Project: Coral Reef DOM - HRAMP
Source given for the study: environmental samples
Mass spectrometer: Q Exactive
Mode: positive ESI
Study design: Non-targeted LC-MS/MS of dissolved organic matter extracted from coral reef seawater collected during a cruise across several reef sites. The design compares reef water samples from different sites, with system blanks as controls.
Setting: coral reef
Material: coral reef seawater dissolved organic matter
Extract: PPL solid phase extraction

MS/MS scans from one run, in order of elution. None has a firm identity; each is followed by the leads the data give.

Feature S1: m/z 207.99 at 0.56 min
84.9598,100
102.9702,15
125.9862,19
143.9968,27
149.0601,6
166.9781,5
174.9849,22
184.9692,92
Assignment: Reads as inorganic or metal-containing ion. Estimated probability 0.80.

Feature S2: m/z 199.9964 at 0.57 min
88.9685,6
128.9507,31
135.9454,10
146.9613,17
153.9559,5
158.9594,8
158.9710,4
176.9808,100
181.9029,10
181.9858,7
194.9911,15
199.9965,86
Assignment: Reads as inorganic or metal-containing ion. Estimated probability 0.80.

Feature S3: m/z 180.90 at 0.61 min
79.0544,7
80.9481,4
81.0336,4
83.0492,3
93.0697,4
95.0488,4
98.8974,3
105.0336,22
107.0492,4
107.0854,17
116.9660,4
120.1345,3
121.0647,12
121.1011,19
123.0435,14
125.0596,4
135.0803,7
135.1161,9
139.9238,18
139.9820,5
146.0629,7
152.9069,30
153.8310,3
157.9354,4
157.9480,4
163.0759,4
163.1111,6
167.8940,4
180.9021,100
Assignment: No formula scored well. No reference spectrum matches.

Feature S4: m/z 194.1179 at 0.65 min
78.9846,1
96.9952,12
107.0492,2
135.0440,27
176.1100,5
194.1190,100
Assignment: Fragments with one fitting formula: 107.0492 C7H7O+. No formula scored well. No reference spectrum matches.

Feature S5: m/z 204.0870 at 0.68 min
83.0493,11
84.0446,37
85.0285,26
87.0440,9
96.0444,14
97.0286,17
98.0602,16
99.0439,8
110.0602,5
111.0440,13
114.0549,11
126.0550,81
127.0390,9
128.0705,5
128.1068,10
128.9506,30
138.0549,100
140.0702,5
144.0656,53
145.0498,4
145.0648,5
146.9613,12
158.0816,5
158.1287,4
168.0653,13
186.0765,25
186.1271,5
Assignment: Fragments with one fitting formula: 158.0816 C7H12NO3+, 144.0656 C6H10NO3+, 138.0549 C7H8NO2+, 128.1068 C7H14NO+, 127.0390 C6H7O3+, 126.0550 C6H8NO2+, 114.0549 C5H8NO2+, 111.0440 C6H7O2+, 99.0439 C5H7O2+, 98.0602 C5H8NO+, 97.0286 C5H5O2+, 96.0444 C5H6NO+, 87.0440 C4H7O2+, 85.0285 C4H5O2+, 84.0446 C4H6NO+, 83.0493 C5H7O+. Often a marker: 84.0446 (glutamate or glutamine fragment); isomers are possible. No formula scored well. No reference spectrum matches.

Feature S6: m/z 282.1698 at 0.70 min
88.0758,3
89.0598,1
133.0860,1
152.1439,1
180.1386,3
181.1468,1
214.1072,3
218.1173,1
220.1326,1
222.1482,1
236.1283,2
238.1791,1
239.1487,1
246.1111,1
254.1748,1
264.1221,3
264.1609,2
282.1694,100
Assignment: Fragments with one fitting formula: 152.1439 C10H18N+, 133.0860 C6H13O3+, 89.0598 C4H9O2+, 88.0758 C4H10NO+. Often a marker: 133.0860 (polyethylene glycol unit), 89.0598 (polyethylene glycol unit); isomers are possible. No formula scored well. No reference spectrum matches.

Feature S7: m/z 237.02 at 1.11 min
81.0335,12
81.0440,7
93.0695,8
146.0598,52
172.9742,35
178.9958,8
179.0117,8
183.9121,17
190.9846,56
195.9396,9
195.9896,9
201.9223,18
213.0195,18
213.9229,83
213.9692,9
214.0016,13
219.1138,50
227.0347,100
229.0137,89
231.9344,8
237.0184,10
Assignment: Fragments with one fitting formula: 81.0335 C5H5O+. No formula scored well. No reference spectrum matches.

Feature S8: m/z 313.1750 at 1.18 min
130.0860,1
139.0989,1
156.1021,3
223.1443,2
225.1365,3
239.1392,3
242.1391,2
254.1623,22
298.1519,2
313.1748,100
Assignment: Fragments with one fitting formula: 156.1021 C8H14NO2+, 130.0860 C6H12NO2+. No formula scored well. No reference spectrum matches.

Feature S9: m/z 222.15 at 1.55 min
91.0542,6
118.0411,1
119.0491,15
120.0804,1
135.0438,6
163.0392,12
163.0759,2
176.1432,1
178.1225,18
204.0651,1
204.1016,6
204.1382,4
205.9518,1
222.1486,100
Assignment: Fragments with one fitting formula: 120.0804 C8H10N+, 91.0542 C7H7+. Often a marker: 91.0542 (benzyl or tropylium); isomers are possible. No formula scored well. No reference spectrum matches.

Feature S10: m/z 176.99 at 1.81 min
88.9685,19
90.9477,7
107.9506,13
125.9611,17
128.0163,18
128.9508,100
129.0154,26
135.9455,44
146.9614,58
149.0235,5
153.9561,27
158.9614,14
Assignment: Reads as inorganic or metal-containing ion. Estimated probability 0.65.

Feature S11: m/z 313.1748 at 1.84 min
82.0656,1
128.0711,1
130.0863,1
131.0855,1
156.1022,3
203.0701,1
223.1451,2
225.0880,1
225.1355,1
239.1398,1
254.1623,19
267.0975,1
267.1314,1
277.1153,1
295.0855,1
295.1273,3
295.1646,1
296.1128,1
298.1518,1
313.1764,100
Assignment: Fragments with one fitting formula: 156.1022 C8H14NO2+, 130.0863 C6H12NO2+, 128.0711 C6H10NO2+. No formula scored well. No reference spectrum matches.

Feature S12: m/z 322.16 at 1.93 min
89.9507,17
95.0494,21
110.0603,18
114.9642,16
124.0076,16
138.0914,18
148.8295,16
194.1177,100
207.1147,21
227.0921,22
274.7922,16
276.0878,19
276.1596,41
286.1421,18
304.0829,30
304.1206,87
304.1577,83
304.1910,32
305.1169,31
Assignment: Fragments with one fitting formula: 138.0914 C8H12NO+, 110.0603 C6H8NO+, 95.0494 C6H7O+. No formula scored well. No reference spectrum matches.

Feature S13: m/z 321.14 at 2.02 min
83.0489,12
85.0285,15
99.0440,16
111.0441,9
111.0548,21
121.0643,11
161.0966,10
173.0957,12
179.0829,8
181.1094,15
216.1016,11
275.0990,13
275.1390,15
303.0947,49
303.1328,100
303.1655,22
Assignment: Fragments with one fitting formula: 111.0548 C5H7N2O+, 111.0441 C6H7O2+, 99.0440 C5H7O2+, 85.0285 C4H5O2+, 83.0489 C5H7O+. No formula scored well. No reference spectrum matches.

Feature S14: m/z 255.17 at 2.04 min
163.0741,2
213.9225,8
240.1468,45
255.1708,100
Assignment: No formula scored well. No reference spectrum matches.

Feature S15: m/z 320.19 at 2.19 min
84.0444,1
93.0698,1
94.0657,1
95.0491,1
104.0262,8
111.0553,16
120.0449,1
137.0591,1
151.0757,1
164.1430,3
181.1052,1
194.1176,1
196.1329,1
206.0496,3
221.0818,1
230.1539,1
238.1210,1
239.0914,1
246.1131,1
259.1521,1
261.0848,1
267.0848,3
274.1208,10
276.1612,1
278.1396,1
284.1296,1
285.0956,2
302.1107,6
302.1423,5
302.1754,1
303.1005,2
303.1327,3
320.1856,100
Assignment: Fragments with one fitting formula: 164.1430 C11H18N+, 111.0553 C5H7N2O+, 95.0491 C6H7O+, 93.0698 C7H9+. No formula scored well. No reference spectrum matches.
